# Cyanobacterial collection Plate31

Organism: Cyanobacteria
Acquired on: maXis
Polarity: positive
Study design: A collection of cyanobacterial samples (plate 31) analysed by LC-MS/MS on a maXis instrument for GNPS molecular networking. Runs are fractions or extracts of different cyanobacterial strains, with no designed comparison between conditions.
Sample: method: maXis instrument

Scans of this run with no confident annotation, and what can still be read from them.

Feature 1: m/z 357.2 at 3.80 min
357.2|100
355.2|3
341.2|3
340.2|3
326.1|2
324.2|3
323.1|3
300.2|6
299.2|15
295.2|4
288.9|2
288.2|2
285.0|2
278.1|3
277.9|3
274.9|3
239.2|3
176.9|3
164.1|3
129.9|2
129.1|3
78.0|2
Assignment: Best ion formula, uncertain: C20H30NaO4+.

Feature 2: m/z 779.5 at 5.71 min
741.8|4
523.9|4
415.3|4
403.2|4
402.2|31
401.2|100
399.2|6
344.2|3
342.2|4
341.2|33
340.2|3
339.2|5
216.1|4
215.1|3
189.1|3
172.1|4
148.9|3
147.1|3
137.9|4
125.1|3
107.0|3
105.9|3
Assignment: Best ion formula, uncertain: C44H68NaO10+. (p = 0.58)

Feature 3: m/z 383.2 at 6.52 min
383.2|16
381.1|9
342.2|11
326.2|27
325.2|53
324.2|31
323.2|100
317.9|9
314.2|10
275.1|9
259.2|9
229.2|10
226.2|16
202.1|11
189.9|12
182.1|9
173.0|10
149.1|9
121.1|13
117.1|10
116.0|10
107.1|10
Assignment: Best ion formula, uncertain: C22H32NaO4+. (p = 0.81)

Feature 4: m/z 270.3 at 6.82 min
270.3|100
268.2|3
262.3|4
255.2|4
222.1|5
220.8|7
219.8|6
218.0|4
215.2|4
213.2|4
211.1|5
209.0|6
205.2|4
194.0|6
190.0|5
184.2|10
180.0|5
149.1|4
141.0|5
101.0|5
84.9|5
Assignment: Best ion formula, uncertain: C18H40N+.

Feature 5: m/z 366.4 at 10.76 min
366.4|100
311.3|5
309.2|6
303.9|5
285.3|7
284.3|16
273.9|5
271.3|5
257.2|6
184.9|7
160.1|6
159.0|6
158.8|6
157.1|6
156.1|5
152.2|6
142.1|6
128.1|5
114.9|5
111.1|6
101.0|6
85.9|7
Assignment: Best ion formula, uncertain: C24H48NO+.

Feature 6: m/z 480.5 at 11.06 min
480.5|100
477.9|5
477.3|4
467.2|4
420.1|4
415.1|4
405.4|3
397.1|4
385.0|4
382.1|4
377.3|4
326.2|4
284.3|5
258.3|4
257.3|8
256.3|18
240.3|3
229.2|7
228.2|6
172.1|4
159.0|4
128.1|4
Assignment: Best ion formula, uncertain: C32H66NO+.

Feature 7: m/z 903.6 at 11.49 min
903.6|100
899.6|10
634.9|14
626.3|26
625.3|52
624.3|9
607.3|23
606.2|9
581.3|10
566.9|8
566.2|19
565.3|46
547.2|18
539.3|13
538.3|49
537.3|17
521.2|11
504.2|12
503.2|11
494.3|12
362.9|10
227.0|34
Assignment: Best ion formula, uncertain: C55H75N4O7+. (p = 0.61).
Ranked candidates for C55H74N4O7 [M+H]+: C=Cc1c(C)c2cc3nc(c4c5nc(cc6[nH]c(cc1[nH]2)c(C)c6CC)C(C)=C5C(=O)OC4(O)C(=O)OC)C(CCC(=O)OCC=C(C)CCCC(C)CCCC(C)CCCC(C)C)C3C (0.16) | CCC1=C(C)C2=NC1=CC1=C(C)C3=C(O)C(O)(C(=O)OC)C(=C4NC(=CC5=NC(=C2)C(C(C)=O)=C5C)C(C)C4CCC(=O)OCC=C(C)CCCC(C)CCCC(C)CCCC(C)C)C3=N1 (0.06) | none of these (0.78)

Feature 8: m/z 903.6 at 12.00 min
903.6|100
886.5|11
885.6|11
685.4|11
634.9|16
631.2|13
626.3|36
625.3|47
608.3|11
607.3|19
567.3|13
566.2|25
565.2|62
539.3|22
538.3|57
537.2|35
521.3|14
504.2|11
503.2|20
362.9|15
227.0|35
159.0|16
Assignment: Best ion formula, uncertain: C55H75N4O7+. The call may need more than this one scan. (p = 0.69).
Ranked candidates for C55H74N4O7 [M+H]+: C=Cc1c(C)c2cc3nc(c4c5nc(cc6[nH]c(cc1[nH]2)c(C)c6CC)C(C)=C5C(=O)OC4(O)C(=O)OC)C(CCC(=O)OCC=C(C)CCCC(C)CCCC(C)CCCC(C)C)C3C (0.11) | none of these (0.89)
